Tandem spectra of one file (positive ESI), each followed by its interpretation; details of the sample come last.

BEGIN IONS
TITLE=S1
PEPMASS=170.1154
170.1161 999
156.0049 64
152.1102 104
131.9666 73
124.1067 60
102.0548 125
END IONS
Ion formula probably C9H16NO2+. A better scan would help confirm this. Retention time: 56 s.

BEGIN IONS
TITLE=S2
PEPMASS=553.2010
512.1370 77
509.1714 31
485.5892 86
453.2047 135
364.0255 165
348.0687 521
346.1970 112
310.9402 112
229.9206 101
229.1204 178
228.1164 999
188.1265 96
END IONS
Ranked ion formulas (unconfirmed): C17H37N4O14S+, score 0.12. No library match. Retention time: 63 s.

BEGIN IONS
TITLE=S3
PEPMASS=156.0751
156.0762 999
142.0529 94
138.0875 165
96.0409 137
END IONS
Ion formula probably C6H10N3O2+. A better scan would help confirm this. Retention time: 64 s.

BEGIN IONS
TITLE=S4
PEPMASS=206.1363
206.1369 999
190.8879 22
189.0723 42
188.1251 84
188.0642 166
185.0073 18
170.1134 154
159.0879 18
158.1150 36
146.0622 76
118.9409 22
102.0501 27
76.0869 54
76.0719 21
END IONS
Ion formula probably C9H20NO4+. A better scan would help confirm this. Retention time: 73 s.

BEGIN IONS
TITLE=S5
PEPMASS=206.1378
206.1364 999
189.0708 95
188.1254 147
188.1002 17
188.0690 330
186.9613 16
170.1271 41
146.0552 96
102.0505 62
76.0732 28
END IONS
Ion formula C9H20NO4+; adduct and structure open. A better scan would help confirm this. Retention time: 76 s.

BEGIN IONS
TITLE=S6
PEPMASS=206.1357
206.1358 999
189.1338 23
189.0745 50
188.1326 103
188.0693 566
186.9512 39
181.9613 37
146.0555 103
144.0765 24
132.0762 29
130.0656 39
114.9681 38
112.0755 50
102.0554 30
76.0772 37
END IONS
Ion formula probably C9H20NO4+. Retention time: 77 s.

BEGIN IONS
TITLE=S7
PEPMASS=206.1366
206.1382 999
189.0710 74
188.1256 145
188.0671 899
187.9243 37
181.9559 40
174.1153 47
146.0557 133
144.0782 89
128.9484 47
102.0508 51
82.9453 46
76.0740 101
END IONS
Ion formula probably C9H20NO4+. Retention time: 78 s.

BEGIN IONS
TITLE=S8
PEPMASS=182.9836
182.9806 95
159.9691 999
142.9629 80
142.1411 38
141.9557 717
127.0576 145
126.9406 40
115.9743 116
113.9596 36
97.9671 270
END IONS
Likely inorganic or metal-containing ion. Retention time: 102 s.

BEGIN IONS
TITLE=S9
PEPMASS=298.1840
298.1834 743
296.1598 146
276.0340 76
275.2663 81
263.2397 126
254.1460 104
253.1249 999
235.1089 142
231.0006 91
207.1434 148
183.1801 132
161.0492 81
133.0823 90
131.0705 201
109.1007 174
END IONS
Precursor loses C2H7N to 253.1249. Ranked ion formulas (unconfirmed): C16H28NO2S+, score 0.13. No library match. Retention time: 109 s.

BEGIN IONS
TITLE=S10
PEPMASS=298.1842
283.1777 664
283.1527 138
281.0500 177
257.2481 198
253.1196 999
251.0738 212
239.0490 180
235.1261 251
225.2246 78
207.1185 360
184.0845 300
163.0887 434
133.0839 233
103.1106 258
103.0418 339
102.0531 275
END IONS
Precursor loses C3H9NO2 to 207.1185. Low-mass fragments fit 103.1106 C6H15O+, 102.0531 C4H8NO2+. Formula: undetermined. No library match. Retention time: 112 s.

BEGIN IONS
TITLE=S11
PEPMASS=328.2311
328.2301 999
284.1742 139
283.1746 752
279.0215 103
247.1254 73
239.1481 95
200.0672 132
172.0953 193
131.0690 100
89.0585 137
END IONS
Precursor loses C2H7N to 283.1746. Low-mass fragments fit 89.0585 C4H9O2+. Commonly read as 89.0585 (polyethylene glycol unit), though other structures fit. Ranked ion formulas (unconfirmed): C18H34NO2S+, score 0.12. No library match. Retention time: 114 s.

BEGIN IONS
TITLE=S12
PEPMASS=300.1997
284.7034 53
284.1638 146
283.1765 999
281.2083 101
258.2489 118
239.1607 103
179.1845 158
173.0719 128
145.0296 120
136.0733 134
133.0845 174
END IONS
Ion formula probably C12H30NO7+. This ion alone may not settle the call. Retention time: 116 s.
Peak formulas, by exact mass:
- 283.1765 = C12H27O7+ (NH3 lost)
- 133.0845 = C6H13O3+

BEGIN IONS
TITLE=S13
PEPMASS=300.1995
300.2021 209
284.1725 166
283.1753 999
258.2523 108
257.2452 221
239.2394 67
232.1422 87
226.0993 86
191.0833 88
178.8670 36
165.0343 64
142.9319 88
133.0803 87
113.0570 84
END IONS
Ion formula probably C12H30NO7+. This ion alone may not settle the call. Retention time: 117 s.
Peak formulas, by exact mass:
- 300.2021 = C12H30NO7+ (precursor)
- 284.1725 = C11H26NO7+ (CH4 lost)
- 283.1753 = C12H27O7+ (NH3 lost)

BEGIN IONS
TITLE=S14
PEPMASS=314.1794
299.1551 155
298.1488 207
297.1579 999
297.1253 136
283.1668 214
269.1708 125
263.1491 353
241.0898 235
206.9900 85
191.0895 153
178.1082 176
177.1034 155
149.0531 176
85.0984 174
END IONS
Ion formula probably C12H28NO8+. A better scan would help confirm this. Some main peaks are unassigned, so the spectrum may be mixed. Retention time: 117 s.

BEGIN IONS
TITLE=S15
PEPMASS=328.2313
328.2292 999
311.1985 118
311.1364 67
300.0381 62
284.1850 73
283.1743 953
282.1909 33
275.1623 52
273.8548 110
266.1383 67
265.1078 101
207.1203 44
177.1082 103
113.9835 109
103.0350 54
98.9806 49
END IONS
[M+NH4]+ of C14H30O7; best candidate, uncertain: CCOCCOCCOCCOCCOCCOCCO. A better scan would help confirm this. Retention time: 130 s.
Peak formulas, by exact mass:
- 328.2292 = C14H34NO7+ (precursor)
- 283.1743 = C12H27O7+ (C2H7N lost)
Structure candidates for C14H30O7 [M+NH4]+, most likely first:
- 56% CCOCCOCCOCCOCCOCCOCCO
- 44% other

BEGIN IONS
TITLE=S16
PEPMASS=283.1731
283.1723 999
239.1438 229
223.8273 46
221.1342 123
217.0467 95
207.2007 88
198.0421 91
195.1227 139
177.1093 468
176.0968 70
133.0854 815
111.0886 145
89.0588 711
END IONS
Tentatively Hexaethylene glycol, OCCOCCOCCOCCOCCOCCO or a related isomer (C12H26O7, [M+H]+). A better scan would help confirm this. Retention time: 130 s.
Peak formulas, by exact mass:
- 283.1723 = C12H27O7+ (precursor)
- 195.1227 = C8H19O5+ (C4H8O2 lost)
- 133.0854 = C6H13O3+
- 89.0588 = C4H9O2+
Structure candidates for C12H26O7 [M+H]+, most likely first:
- 35% Hexaethylene glycol, OCCOCCOCCOCCOCCOCCO
- 65% other

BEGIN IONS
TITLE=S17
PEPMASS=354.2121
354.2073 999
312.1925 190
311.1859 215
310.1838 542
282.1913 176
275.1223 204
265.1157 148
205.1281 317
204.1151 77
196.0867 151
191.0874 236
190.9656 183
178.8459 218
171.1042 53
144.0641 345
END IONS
Ion formula C15H32NO8+; adduct and structure open. A better scan would help confirm this. Retention time: 132 s.

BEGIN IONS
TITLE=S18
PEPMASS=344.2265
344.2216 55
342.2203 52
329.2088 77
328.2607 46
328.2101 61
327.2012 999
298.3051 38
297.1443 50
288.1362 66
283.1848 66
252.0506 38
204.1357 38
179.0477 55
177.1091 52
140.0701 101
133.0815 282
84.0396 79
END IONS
C14H30O8, seen as [M+NH4]+; assigned to heptaethylene glycol, OCCOCCOCCOCCOCCOCCOCCO. A better scan would help confirm this. Retention time: 133 s.
Peak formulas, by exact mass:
- 327.2012 = C14H31O8+ (NH3 lost)
Structure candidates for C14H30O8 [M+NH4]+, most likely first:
- 91% heptaethylene glycol, OCCOCCOCCOCCOCCOCCOCCO
- 9% other

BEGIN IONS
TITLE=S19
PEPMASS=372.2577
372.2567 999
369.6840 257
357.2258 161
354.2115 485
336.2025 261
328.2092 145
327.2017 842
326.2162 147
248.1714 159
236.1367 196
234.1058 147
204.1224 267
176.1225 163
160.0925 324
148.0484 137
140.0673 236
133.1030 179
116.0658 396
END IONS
Precursor loses C2H7N to 327.2017, C2H6O to 326.2162. Formula: undetermined. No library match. Retention time: 133 s.

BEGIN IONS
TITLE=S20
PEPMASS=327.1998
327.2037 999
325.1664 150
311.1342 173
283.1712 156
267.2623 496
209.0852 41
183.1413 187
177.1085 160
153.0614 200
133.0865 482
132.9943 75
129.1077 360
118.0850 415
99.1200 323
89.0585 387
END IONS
Ion formula C14H31O8+; adduct and structure open. A better scan would help confirm this. Retention time: 133 s.

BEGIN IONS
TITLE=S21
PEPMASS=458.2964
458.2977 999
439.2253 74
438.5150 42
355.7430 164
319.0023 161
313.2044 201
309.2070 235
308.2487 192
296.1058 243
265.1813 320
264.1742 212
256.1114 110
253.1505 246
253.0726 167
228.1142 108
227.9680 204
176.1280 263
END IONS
Ion formula probably C20H44NO10+. A better scan would help confirm this. Retention time: 133 s.

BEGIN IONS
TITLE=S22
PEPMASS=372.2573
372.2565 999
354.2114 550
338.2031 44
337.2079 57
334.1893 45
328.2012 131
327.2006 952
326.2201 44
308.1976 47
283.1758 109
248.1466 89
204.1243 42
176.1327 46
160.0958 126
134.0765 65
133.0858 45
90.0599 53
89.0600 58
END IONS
Precursor loses C2H7N to 327.2006. Low-mass fragments fit 89.0600 C4H9O2+. Formula: undetermined. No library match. Retention time: 134 s.

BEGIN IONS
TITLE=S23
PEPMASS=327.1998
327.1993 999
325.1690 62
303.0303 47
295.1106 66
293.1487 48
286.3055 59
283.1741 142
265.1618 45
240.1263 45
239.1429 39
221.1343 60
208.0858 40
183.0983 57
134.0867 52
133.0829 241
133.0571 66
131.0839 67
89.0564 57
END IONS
Ion formula C14H31O8+; adduct and structure open. Retention time: 134 s.

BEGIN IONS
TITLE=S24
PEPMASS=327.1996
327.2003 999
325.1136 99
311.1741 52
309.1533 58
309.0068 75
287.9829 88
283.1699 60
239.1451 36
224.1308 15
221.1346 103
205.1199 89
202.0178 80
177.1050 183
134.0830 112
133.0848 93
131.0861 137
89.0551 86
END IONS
Ion formula C14H31O8+; adduct and structure open. A better scan would help confirm this. Retention time: 136 s.

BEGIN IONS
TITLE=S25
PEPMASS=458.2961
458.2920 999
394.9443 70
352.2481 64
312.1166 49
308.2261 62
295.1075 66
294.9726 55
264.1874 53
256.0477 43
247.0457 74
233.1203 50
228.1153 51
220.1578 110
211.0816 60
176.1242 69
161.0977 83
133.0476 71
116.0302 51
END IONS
Ion formula probably C20H44NO10+. A better scan would help confirm this. Retention time: 136 s.

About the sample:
Source: Homo sapiens
Instrument: maXis
Preparation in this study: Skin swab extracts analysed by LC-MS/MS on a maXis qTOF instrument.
Sample metadata: material: skin swab extract
Title: skin swabs
Tags: skin swabs, lesions
MassIVE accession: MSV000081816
